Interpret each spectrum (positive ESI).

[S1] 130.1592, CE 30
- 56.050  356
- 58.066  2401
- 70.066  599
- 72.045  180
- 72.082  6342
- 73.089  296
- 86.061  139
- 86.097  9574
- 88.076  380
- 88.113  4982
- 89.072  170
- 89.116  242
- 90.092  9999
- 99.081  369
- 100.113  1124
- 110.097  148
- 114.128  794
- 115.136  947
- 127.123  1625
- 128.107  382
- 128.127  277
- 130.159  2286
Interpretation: The ion is C8H20N+. Confidence 0.95. Retention time: 14.1 min.
Ranked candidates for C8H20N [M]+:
- diethyl-methyl-propylazanium, CCC[N+](C)(CC)CC (6%)
- Tetraethylammonium, CC[N+](CC)(CC)CC (4%)
- not listed (90%)
Peaks:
- 58.066: C3H8N+
- 72.082: C4H10N+
- 86.097: C5H12N+
- 88.113: C5H14N+
- 100.113: C6H14N+
- 114.128: C7H16N+
- 130.159: C8H20N+ precursor

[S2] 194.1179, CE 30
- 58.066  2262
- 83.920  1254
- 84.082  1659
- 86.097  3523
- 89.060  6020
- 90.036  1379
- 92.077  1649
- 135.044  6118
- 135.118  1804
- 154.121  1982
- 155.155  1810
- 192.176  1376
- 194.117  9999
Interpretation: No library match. No confident formula. Precursor loses C3H9N to 135.044. By mass alone: 135.118 C10H15+, 89.060 C4H9O2+, 86.097 C5H12N+, 84.082 C5H10N+. Commonly read as 89.060 (polyethylene glycol unit), 86.097 (leucine or isoleucine immonium), 84.082 (lysine or pipecolate immonium), though other structures fit. Retention time: 14.1 min.

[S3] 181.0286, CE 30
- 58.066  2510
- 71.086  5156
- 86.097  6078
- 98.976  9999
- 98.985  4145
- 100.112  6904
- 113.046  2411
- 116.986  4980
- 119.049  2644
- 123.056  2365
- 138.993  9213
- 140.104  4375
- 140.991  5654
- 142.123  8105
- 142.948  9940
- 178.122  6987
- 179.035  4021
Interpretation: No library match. No confident formula. By mass alone: 58.066 C3H8N+. The spectrum may be mixed. Retention time: 14.1 min.

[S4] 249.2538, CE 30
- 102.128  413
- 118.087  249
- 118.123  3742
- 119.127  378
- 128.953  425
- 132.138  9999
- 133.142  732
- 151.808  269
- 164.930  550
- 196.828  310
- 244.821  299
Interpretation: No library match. No confident formula. By mass alone: 132.138 C7H18NO+, 118.123 C6H16NO+. Retention time: 14.1 min.

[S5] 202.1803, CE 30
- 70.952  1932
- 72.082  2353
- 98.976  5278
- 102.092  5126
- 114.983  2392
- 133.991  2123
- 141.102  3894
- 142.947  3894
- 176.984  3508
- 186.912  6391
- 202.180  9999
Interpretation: Best ion formula, uncertain: C11H24NO2+. This scan alone may not settle the call. Some main peaks are unassigned, so the spectrum may be mixed. The spectrum may be mixed. Retention time: 14.2 min.

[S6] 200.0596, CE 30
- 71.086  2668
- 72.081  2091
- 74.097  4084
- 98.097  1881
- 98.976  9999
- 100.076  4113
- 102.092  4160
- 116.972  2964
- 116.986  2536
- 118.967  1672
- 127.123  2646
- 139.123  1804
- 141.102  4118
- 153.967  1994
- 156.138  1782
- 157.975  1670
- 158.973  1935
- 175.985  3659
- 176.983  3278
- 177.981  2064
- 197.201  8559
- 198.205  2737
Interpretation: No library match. No confident formula. By mass alone: 102.092 C5H12NO+, 74.097 C4H12N+, 72.081 C4H10N+, 71.086 C5H11+. The spectrum may be mixed. Retention time: 14.2 min.

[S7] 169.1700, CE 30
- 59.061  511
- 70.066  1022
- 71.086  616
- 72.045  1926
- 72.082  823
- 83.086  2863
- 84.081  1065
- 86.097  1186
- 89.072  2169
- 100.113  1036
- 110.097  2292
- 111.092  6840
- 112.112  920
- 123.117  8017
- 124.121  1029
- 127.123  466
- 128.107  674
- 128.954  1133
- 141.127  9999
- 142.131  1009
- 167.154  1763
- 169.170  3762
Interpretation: Best ion formula, uncertain: C10H21N2+. Confidence 0.56. Retention time: 14.1 min.
Peaks:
- 59.061: C2H7N2+
- 70.066: C4H8N+
- 71.086: C5H11+
- 72.082: C4H10N+
- 83.086: C6H11+
- 84.081: C5H10N+
- 86.097: C5H12N+
- 100.113: C6H14N+
- 110.097: C7H12N+
- 111.092: C6H11N2+
- 112.112: C7H14N+
- 123.117: C9H15+
- 127.123: C7H15N2+
- 169.170: C10H21N2+ precursor

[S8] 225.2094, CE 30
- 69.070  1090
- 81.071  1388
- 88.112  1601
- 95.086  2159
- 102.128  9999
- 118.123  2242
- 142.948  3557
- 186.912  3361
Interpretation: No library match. No confident formula. By mass alone: 102.128 C6H16N+, 88.112 C5H14N+. Retention time: 14.1 min.

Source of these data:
Species: Homo sapiens
MS platform: Thermo Q Exactive Orbitrap
Study design: Untargeted lipidomics of three human cell types (THP1, K562 and mobilized peripheral blood CD34+ cells) at baseline, focusing on phospholipids relevant to endosomal antiviral immunity. The design compares cell types, each with three replicates, in both ionisation polarities.
Sample metadata: strain: mobilized peripheral blood CD34+ cells; material: cultured cells; chromatography: Reversed phase; ACQUITY UPLC HSS T3 (150 x 2.1mm,1.8um); group: mPB-CD34+
Dataset: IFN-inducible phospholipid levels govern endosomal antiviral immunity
